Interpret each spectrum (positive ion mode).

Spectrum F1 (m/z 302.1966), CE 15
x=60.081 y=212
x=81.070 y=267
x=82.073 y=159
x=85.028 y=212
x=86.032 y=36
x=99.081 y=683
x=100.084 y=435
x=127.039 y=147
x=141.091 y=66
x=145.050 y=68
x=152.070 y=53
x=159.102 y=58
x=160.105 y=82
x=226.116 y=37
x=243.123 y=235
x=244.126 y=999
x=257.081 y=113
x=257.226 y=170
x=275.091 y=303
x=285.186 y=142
C15H28NO5+; most likely C15H27NO5 as [M+H]+. No structure assigned. Some main peaks are unassigned, so the spectrum may be mixed.

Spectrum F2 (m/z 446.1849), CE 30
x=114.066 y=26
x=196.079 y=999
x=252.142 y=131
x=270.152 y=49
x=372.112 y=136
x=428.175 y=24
Formula candidates: C20H32NO8S+, score 0.65. Under C20H32NO8S+: fragment formulas: 372.112 C16H22NO7S+, 270.152 C14H24NO2S+, 252.142 C14H22NOS+, 196.079 C10H14NOS+.

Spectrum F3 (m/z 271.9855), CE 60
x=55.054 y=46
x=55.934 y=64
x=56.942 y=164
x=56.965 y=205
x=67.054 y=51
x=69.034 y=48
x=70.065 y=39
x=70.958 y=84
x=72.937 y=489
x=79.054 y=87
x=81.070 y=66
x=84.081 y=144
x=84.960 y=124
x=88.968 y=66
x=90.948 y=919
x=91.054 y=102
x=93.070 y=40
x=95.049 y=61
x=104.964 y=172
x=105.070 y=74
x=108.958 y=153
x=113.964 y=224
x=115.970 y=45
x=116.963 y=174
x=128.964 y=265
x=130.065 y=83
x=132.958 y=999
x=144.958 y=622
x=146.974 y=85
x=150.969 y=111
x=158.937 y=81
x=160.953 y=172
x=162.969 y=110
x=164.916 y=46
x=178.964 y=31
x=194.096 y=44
Reads as inorganic or metal-containing ion. Confidence 0.80.

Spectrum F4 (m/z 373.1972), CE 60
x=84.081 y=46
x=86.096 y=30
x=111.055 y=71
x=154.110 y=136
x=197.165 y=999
Formula candidates: C17H29N2O7+, score 0.82. Under C17H29N2O7+: main product ions: 197.165 C11H21N2O+, 111.055 C5H7N2O+, 84.081 C5H10N+. Precursor loses C6H8O6 to 197.165.

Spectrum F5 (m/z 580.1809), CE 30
x=83.073 y=41
x=148.050 y=42 [C7H6N3O+]
x=176.082 y=999 [C9H10N3O+]
x=183.044 y=42
x=184.052 y=38
x=197.060 y=23
x=205.108 y=691
x=211.063 y=61 [C10H12ClN2O+]
x=218.116 y=94
x=219.124 y=35
x=294.100 y=229 [C14H17ClN3O2+]
x=345.112 y=32
x=372.122 y=231
x=386.138 y=78
x=387.145 y=115
x=404.148 y=211 [C19H23ClN5O3+]
x=580.181 y=52 [C25H31ClN5O9+ precursor]
C25H31ClN5O9+; most likely C25H30ClN5O9 as [M+H]+. No structure assigned. Confidence 0.74.

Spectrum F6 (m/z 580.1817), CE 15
x=176.082 y=80 [C9H10N3O+]
x=205.108 y=13 [C10H13N4O+]
x=218.116 y=5 [C8H17ClN5+]
x=294.101 y=11 [C14H17ClN3O2+]
x=387.146 y=41 [C22H19N4O3+]
x=404.149 y=52 [C19H23ClN5O3+]
x=470.133 y=5 [C20H25ClN3O8+]
x=580.181 y=999 [C25H31ClN5O9+ precursor]
C25H31ClN5O9+; most likely C25H30ClN5O9 as [M+H]+. No structure assigned. Confidence 0.72.

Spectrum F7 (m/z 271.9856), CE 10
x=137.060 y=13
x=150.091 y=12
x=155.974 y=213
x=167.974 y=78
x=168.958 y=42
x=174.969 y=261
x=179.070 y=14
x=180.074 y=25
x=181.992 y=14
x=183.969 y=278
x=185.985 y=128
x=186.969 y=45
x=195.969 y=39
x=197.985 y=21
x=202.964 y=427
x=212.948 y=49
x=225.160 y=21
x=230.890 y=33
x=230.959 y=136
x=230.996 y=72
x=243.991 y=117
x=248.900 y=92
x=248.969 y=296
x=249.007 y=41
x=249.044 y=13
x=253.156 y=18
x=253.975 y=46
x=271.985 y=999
Reads as inorganic or metal-containing ion. Confidence 0.80.

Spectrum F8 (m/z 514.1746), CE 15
x=258.185 y=999 [C17H24NO+]
x=406.991 y=32
x=434.218 y=377 [C23H32NO7+ loss of SO3]
x=514.174 y=609 [C23H32NO10S+ precursor]
Best ion formula, uncertain: C23H32NO10S+. Confidence 0.66.

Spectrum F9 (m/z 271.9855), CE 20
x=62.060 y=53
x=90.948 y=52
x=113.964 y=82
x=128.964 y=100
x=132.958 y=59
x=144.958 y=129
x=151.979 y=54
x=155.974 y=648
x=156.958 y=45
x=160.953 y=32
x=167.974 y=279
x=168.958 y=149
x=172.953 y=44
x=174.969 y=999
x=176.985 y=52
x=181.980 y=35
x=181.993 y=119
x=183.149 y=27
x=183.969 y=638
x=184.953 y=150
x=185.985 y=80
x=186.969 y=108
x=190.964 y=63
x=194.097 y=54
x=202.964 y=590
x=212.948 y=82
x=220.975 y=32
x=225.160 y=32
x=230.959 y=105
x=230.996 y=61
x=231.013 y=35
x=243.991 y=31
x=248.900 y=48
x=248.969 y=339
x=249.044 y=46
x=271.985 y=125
Probably not a sample metabolite as such: iron adduct ion, FeC8H10NO6+. Confidence 0.88.

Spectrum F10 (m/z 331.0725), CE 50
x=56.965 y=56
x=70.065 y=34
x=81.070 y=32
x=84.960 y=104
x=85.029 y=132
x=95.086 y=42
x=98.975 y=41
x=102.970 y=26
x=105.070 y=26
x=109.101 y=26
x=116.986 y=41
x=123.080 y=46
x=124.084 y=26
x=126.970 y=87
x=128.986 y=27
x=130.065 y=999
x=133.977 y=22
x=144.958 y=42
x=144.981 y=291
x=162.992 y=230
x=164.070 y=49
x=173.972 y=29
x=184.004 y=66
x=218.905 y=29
Formula candidates: C14H16N2NaO4S+, score 0.13. Fragments with one fitting formula: 130.065 C9H8N+, 85.029 C4H5O2+. Possible markers: 130.065 (indole methylene).

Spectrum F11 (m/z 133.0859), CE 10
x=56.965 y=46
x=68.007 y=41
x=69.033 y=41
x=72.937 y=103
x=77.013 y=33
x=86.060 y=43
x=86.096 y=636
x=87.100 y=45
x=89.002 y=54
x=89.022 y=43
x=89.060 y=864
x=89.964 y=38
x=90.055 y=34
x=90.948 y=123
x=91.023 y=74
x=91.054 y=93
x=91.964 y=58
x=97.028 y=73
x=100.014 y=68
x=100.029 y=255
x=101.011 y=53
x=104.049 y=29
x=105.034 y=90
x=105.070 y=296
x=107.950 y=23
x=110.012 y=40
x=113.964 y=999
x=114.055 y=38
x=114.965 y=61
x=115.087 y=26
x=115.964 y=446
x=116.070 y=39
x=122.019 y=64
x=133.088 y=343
Fragments with one fitting formula: 89.060 C4H9O2+. Possible markers: 89.060 (polyethylene glycol unit).

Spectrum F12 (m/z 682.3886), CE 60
x=55.054 y=80 [C4H7+]
x=70.065 y=999 [C4H8N+]
x=72.081 y=737 [C4H10N+]
x=97.028 y=46 [C5H5O2+]
x=112.039 y=217 [C5H6NO2+]
x=112.087 y=79 [C5H10N3+]
x=115.086 y=77 [C5H11N2O+]
x=116.071 y=165 [C5H10NO2+]
x=129.102 y=266 [C6H13N2O+]
x=140.118 y=61 [C7H14N3+]
x=141.102 y=20
x=166.086 y=197 [C9H12NO2+]
x=169.061 y=75 [C7H9N2O3+]
x=180.102 y=48 [C10H14NO2+]
x=213.123 y=88 [C10H17N2O3+]
Composition C30H52N9O9+; not identified further. This scan alone may not settle the call. Confidence 0.93.

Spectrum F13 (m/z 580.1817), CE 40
x=83.073 y=45
x=148.051 y=165 [C7H6N3O+]
x=148.087 y=28
x=162.067 y=34
x=176.082 y=999 [C9H10N3O+]
x=183.045 y=39
x=184.053 y=59 [C9H11ClNO+]
x=205.109 y=914 [C10H13N4O+]
x=210.056 y=57 [C13H8NO2+]
x=211.064 y=62 [C10H12ClN2O+]
x=218.117 y=26
x=219.124 y=38
x=225.079 y=55 [C11H14ClN2O+]
x=231.124 y=20
x=251.095 y=27
x=294.101 y=205 [C14H17ClN3O2+]
x=372.123 y=380
x=386.138 y=57
x=404.149 y=57 [C19H23ClN5O3+]
C25H31ClN5O9+; most likely C25H30ClN5O9 as [M+H]+. No structure assigned. Confidence 0.72.

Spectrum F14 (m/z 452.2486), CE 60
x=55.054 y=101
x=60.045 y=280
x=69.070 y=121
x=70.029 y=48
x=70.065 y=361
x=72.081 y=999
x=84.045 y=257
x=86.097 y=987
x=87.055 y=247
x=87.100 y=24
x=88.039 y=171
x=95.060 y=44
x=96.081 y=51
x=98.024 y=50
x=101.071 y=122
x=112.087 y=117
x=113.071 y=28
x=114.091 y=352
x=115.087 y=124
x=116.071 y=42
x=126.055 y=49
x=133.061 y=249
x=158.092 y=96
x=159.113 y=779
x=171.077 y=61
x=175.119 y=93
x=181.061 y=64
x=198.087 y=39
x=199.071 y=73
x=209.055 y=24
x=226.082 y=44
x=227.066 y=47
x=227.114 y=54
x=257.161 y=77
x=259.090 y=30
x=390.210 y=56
Fragments with one fitting formula: 171.077 C7H11N2O3+, 159.113 C7H15N2O2+, 158.092 C6H12N3O2+, 115.087 C5H11N2O+, 114.091 C6H12NO+, 112.087 C5H10N3+, 101.071 C4H9N2O+, 98.024 C4H4NO2+, 96.081 C6H10N+, 88.039 C3H6NO2+, 87.055 C3H7N2O+, 86.097 C5H12N+, 84.045 C4H6NO+, 72.081 C4H10N+, 70.065 C4H8N+, 69.070 C5H9+, 60.045 C2H6NO+, 55.054 C4H7+. Possible markers: 86.097 (leucine or isoleucine immonium), 84.045 (glutamate or glutamine fragment), 70.065 (proline immonium).

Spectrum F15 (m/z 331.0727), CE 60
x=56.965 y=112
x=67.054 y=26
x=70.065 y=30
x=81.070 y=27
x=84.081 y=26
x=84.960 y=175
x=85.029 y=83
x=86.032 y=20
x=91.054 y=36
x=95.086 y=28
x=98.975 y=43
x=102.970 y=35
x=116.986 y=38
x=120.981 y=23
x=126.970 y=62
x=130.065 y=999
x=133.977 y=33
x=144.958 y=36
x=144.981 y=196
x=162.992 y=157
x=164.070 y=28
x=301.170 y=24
Formula candidates: C14H16N2NaO4S+, score 0.12. Fragments with one fitting formula: 130.065 C9H8N+, 85.029 C4H5O2+. Possible markers: 130.065 (indole methylene).

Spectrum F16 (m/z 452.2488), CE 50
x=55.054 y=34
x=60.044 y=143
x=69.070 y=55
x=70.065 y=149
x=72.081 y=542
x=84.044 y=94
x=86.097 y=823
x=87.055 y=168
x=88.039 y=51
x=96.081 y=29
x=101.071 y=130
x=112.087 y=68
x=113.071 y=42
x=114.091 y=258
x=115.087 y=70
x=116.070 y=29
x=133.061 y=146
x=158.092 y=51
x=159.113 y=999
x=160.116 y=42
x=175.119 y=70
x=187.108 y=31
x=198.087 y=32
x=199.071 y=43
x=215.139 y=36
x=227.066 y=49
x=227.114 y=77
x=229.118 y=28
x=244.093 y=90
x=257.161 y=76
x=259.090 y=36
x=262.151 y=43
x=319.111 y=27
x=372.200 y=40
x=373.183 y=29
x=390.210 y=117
Fragments with one fitting formula: 159.113 C7H15N2O2+, 158.092 C6H12N3O2+, 115.087 C5H11N2O+, 114.091 C6H12NO+, 112.087 C5H10N3+, 101.071 C4H9N2O+, 88.039 C3H6NO2+, 87.055 C3H7N2O+, 86.097 C5H12N+, 84.044 C4H6NO+, 72.081 C4H10N+, 70.065 C4H8N+, 69.070 C5H9+, 60.044 C2H6NO+. Possible markers: 86.097 (leucine or isoleucine immonium).

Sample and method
Source given for the study: Homo sapiens
Study: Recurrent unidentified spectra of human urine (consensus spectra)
